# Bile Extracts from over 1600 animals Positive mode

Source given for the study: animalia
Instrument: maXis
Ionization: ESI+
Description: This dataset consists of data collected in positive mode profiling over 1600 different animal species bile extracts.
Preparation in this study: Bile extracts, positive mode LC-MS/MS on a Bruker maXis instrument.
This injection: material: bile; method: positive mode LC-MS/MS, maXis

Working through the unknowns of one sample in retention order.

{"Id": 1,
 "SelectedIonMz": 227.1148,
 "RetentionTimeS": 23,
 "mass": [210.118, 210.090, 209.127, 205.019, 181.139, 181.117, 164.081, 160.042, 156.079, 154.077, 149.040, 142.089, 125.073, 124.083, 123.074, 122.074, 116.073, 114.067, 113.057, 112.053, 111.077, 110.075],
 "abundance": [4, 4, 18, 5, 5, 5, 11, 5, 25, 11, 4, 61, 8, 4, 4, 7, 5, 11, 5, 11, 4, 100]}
The ion is C9H15N4O3+. This scan alone may not settle the call. Some main peaks are unassigned, so the spectrum may be mixed.

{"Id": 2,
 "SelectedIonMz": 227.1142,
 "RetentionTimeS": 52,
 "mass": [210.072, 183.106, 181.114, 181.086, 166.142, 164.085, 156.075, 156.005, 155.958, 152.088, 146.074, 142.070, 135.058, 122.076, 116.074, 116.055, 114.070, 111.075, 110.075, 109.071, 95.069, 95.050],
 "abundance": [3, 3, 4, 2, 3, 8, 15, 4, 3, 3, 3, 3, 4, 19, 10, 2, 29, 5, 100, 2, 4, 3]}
The ion is C9H15N4O3+. This scan alone may not settle the call. Some main peaks are unassigned, so the spectrum may be mixed.

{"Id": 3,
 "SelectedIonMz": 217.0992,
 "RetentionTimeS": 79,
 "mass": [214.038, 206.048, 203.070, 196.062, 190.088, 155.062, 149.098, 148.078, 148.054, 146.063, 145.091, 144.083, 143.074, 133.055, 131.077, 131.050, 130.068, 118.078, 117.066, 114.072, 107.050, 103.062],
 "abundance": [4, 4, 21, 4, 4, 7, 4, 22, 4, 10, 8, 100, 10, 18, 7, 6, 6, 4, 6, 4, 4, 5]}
Formula candidates: C9H17N2O2S+, score 0.09. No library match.

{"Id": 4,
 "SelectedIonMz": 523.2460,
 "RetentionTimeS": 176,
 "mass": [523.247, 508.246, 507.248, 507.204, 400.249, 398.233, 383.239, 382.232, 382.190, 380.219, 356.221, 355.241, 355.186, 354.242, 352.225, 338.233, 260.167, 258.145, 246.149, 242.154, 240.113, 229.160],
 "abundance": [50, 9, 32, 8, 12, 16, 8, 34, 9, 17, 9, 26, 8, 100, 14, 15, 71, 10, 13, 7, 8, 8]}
Losses from the precursor: C2H8NO4P to 382.232. Formula candidates: C26H39N2O7S+, score 0.25. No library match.

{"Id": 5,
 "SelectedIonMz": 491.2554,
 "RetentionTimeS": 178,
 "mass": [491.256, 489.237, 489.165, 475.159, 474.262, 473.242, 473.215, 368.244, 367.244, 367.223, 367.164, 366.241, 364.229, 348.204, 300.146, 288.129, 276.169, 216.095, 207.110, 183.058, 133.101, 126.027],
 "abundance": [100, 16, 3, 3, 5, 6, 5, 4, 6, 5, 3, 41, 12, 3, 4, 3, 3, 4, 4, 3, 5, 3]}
Formula candidates: C29H35N2O5+, score 0.08. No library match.

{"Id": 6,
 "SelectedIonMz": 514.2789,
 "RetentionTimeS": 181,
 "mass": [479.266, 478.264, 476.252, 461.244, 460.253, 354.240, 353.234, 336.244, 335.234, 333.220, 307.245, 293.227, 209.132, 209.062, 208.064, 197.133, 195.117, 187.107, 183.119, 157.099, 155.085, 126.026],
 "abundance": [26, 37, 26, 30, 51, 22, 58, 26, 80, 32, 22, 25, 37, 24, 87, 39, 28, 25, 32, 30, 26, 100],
 "ann": ["", "C26H40NO5S+ (2 H2O lost)", "", "", "C26H38NO4S+ (3 H2O lost)", "", "", "", "C24H31O+", "C24H29O+", "", "", "C16H17+", "", "C7H14NO4S+", "C15H17+", "C15H15+", "", "", "", "C12H11+", ""]}
The ion is C26H44NO7S+. Class: Steroids and steroid derivatives. Confidence 0.94.

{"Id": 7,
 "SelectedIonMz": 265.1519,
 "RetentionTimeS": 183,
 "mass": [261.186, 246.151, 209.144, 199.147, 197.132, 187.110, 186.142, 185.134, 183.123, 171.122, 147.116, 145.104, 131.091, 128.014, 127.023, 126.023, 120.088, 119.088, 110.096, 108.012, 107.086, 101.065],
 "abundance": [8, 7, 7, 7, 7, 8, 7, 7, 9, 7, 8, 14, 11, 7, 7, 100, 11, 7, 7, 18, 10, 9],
 "ann": ["", "", "", "C10H19N2O2+ (C4H2O lost)", "", "", "", "", "", "", "C11H15+", "", "", "", "", "", "", "C9H11+", "C7H12N+", "", "C8H11+", ""]}
Tentative composition C14H21N2O3+. The call may need more than this one scan. Confidence 0.57.

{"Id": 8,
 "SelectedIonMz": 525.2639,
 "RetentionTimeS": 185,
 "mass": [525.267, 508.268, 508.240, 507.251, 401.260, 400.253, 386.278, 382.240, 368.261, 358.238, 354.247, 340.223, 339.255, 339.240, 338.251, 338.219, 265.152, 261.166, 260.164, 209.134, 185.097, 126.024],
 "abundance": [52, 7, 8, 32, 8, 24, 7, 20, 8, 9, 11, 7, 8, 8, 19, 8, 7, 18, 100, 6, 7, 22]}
No formula scored well. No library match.

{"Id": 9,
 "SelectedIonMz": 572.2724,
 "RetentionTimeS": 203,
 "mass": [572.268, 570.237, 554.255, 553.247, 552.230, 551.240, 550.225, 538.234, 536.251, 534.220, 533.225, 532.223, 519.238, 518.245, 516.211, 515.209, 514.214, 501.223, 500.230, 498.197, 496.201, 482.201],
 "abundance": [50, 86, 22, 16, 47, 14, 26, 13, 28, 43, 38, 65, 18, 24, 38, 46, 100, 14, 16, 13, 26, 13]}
Losses from the precursor: 2 H2O to 536.251, 3 H2O to 518.245, C4H8 to 516.211. No formula scored well. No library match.

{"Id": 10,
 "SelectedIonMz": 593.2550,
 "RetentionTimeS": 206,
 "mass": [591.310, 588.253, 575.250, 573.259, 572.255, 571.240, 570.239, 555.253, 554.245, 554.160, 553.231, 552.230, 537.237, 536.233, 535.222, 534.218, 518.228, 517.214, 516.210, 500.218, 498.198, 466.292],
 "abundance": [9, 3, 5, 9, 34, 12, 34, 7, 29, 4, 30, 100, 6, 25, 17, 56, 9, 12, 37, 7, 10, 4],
 "ann": ["", "", "C29H36N4NaO7+ (H2O lost)", "", "", "", "", "C28H35N4O8+ (CH3Na lost)", "C27H37N3NaO8+ (C2HN lost)", "", "", "C27H35N3NaO8+ (C2H3N lost)", "", "", "", "C27H33N3NaO7+ (C2H5NO lost)", "C27H33N3NaO6+ (C2H5NO2 lost)", "", "", "", "", ""]}
Tentative composition C29H38N4NaO8+. Another ion of the same compound would help confirm this. Confidence 0.65.

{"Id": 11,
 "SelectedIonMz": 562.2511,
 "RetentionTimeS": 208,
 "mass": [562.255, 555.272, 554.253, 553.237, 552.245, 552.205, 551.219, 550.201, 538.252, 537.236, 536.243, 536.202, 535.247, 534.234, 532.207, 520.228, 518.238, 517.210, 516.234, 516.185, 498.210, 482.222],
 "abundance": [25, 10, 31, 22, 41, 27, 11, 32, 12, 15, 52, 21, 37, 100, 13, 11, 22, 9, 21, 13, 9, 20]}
Tentative composition C26H44NO8S2+. This scan alone may not settle the call.

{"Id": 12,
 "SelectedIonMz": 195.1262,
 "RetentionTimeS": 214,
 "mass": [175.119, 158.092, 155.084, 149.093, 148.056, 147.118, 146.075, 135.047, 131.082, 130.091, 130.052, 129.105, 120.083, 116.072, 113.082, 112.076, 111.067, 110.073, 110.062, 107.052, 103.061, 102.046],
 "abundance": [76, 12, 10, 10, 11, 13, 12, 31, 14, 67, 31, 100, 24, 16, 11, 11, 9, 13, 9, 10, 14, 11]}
Small ions: 116.072 C5H10NO2+. No formula scored well. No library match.

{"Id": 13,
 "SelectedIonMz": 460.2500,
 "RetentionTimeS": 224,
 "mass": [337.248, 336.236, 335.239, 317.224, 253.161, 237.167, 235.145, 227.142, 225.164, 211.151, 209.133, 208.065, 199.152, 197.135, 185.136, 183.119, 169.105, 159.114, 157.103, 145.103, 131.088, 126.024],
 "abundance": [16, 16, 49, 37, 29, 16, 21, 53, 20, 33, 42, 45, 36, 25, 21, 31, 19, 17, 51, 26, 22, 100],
 "ann": ["", "", "", "C24H29+", "", "", "", "C16H19O+", "C17H21+", "", "C16H17+", "C7H14NO4S+", "C12H23S+", "", "C11H21S+", "", "C10H17S+", "", "C12H13+", "C11H13+", "", ""]}
The ion is C26H38NO4S+. May be an in-source fragment. Confidence 0.91.

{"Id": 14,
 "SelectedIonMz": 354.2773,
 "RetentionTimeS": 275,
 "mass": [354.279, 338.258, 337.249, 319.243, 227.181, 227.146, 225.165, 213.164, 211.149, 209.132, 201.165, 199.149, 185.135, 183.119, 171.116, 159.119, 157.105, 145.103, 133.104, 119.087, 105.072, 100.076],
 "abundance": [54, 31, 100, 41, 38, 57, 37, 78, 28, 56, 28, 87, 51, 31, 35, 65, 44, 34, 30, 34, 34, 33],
 "ann": ["C24H36NO+ (precursor)", "", "", "C24H31+ (H2O + NH3 lost)", "C17H23+", "C16H19O+", "C17H21+", "C16H21+", "C16H19+", "C16H17+", "C15H21+", "C15H19+", "C14H17+", "C14H15+", "C13H15+", "", "", "C11H13+", "", "C9H11+", "C8H9+", "C5H10NO+"]}
Tentative composition C24H36NO+. Confidence 0.56.
Candidates for C24H39NO3 [M+H-2H2O]+, with the chance of each: 0.14 CC(CCC(N)=O)C1CCC2C3CCC4CC(=O)CCC4(C)C3CC(O)C12C (in silico); 0.86 other

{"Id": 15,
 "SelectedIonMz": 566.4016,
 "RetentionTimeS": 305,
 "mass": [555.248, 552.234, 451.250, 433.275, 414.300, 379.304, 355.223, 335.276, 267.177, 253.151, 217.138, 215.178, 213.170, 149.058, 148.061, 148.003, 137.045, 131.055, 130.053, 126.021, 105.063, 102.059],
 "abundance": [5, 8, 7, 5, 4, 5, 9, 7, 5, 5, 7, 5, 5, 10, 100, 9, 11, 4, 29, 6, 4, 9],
 "ann": ["", "", "", "", "", "C20H43O6+", "", "", "C19H23O+", "", "", "C16H23+", "", "", "C5H10NO4+", "", "C4H9O5+", "", "", "C5H4NO3+", "", ""]}
C32H56NO7+; most likely C32H55NO7 as [M+H]+. No structure assigned. This scan alone may not settle the call. Confidence 0.80.

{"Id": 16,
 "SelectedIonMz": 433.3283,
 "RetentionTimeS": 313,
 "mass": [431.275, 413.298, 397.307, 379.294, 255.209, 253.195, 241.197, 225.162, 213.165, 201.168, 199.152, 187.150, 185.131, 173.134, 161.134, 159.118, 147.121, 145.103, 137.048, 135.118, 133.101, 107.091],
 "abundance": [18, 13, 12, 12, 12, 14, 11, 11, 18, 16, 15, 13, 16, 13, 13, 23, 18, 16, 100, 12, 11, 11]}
Tentative composition C27H45O4+. Some main peaks are unassigned, so the spectrum may be mixed.

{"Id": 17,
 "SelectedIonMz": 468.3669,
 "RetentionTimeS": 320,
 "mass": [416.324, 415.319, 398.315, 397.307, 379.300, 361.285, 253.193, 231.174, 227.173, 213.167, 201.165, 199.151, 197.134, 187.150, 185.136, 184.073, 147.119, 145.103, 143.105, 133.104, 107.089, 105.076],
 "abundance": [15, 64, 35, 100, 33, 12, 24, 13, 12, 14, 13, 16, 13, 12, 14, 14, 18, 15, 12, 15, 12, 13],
 "ann": ["", "C27H43O3+ (2 H2O + NH3 lost)", "", "", "C27H39O+ (H11NO4 lost)", "", "", "C16H23O+", "", "C16H21+", "C15H21+", "", "C15H17+", "C14H19+", "", "", "C11H15+", "C11H13+", "", "", "", ""]}
C27H50NO5+; most likely C27H46O5 as [M+NH4]+. No structure assigned. Class: Steroids and steroid derivatives. Confidence 0.91.
Candidates for C27H46O5 [M+NH4]+, with the chance of each: 0.38 CC(CCC(=O)C(C)(C)O)C1CCC2C3C(O)CC4CC(O)CCC4(C)C3CC(O)C12C; 0.10 Anhydroscymnol, CC(CCC1OCC1CO)C1CCC2C3C(O)CC4CC(O)CCC4(C)C3CC(O)C12C; 0.04 5-Cholestene-3beta,7alpha,12alpha,25,26-pentol, CC(CCCC(C)(O)CO)C1CCC2C3C(O)C=C4CC(O)CCC4(C)C3CC(O)C12C; 0.04 3alpha,7alpha,12alpha,24-tetrahydroxy-5beta-cholestan-26-al, CC(C=O)C(O)CCC(C)C1CCC2C3C(O)CC4CC(O)CCC4(C)C3CC(O)C12C; 0.44 other

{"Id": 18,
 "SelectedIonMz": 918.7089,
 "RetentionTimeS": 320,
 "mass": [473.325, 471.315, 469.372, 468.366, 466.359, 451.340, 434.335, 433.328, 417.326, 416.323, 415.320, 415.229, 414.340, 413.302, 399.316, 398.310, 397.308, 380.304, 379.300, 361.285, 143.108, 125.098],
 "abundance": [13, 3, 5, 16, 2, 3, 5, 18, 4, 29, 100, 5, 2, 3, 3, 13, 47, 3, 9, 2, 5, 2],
 "ann": ["", "", "", "", "", "", "", "C27H45O4+", "", "", "C27H43O3+", "C28H31O3+", "", "", "", "", "C27H41O2+", "", "C27H39O+", "", "C8H15O2+", ""]}
C54H96NO10+; most likely C27H46O5 as [2M+NH4]+. No structure assigned. Another ion of the same compound would help confirm this. Confidence 0.79.

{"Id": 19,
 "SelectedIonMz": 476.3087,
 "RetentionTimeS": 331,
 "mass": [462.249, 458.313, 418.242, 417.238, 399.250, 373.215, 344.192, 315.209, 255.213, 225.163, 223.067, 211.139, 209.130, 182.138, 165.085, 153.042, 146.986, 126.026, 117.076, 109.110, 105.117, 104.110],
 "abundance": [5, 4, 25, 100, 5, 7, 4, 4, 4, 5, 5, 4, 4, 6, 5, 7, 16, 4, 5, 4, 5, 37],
 "ann": ["", "", "", "C19H39NaO6P+ (C3H9N lost)", "", "", "", "", "C19H27+", "", "", "", "", "", "", "", "C4H4O4P+", "", "", "", "", ""]}
A weak lead: LPC O-14:0, C22H48NO6P, [M+Na]+. Confidence 0.53.

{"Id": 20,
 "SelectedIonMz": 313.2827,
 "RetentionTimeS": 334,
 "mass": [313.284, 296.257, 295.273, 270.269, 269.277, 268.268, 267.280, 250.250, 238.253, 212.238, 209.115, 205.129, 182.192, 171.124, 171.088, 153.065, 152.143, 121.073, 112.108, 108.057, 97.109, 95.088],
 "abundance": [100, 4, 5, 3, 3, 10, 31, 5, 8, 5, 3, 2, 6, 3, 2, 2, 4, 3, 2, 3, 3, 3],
 "ann": ["C18H37N2O2+ (precursor)", "C18H34NO2+ (NH3 lost)", "C18H35N2O+ (H2O lost)", "", "", "", "C17H35N2+ (CH2O2 lost)", "", "C16H32N+ (C2H5NO2 lost)", "C14H30N+", "", "", "C12H24N+", "", "", "", "C10H18N+", "", "", "", "", ""]}
Tentative composition C18H37N2O2+. Confidence 0.55.

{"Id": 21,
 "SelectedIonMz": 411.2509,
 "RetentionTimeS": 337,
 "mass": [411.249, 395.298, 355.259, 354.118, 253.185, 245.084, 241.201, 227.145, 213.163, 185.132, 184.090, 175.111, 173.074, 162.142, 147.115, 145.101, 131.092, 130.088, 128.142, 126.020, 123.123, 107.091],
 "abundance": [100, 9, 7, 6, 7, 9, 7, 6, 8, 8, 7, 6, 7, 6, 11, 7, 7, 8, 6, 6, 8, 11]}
Tentative composition C24H36NaO4+. Another ion of the same compound would help confirm this.

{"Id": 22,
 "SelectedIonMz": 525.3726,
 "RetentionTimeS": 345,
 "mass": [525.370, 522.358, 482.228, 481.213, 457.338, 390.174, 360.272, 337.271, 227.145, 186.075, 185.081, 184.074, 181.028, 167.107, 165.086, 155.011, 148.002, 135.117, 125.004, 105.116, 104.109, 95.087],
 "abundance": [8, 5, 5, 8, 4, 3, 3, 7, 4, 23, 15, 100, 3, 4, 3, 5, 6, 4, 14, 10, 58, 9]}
Small ions: 104.109 C5H14NO+, 95.087 C7H11+. Commonly read as 104.109 (choline), though other structures fit. No formula scored well. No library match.
